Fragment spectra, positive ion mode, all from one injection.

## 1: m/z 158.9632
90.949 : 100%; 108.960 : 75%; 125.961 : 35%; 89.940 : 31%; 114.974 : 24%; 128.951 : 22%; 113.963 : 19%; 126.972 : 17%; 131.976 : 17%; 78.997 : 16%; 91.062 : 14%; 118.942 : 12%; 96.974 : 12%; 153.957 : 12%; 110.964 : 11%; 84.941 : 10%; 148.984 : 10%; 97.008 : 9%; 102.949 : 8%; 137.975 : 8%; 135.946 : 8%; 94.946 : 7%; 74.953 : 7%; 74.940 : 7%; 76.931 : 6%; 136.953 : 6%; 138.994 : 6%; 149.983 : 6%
Likely inorganic or metal-containing ion. Observed at 10.1 min.

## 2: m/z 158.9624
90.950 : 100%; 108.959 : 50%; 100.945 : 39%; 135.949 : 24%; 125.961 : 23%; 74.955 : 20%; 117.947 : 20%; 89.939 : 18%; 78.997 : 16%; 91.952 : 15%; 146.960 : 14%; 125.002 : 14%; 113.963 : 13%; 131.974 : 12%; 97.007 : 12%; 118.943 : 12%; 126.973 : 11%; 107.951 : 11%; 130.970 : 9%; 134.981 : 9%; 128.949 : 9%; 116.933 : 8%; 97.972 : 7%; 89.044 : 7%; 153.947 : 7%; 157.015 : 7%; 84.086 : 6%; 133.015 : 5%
Likely inorganic or metal-containing ion. Observed at 10.5 min.

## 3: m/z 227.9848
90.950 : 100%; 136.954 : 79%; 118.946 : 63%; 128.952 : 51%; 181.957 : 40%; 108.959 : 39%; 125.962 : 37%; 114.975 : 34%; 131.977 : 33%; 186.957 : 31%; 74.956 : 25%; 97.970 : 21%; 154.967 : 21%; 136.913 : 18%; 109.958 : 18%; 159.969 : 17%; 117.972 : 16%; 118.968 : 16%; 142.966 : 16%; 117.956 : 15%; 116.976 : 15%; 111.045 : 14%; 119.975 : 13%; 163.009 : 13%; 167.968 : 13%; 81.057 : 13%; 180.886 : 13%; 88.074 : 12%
Likely inorganic or metal-containing ion. Observed at 10.2 min.

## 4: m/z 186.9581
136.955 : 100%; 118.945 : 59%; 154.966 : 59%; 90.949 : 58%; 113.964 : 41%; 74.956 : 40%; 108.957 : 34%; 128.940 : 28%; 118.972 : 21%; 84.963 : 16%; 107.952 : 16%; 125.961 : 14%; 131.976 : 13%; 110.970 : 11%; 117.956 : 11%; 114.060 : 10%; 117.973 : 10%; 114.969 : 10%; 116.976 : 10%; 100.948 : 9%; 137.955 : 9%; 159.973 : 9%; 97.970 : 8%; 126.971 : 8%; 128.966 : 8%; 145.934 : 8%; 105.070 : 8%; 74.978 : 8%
Likely inorganic or metal-containing ion. Observed at 10.3 min.

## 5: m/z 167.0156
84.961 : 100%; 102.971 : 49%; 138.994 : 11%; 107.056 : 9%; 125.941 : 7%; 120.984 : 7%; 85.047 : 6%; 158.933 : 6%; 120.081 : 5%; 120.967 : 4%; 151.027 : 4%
Likely inorganic or metal-containing ion. Observed at 10.3 min.

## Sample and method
Organism: Mus musculus
MS platform: maXis
Preparation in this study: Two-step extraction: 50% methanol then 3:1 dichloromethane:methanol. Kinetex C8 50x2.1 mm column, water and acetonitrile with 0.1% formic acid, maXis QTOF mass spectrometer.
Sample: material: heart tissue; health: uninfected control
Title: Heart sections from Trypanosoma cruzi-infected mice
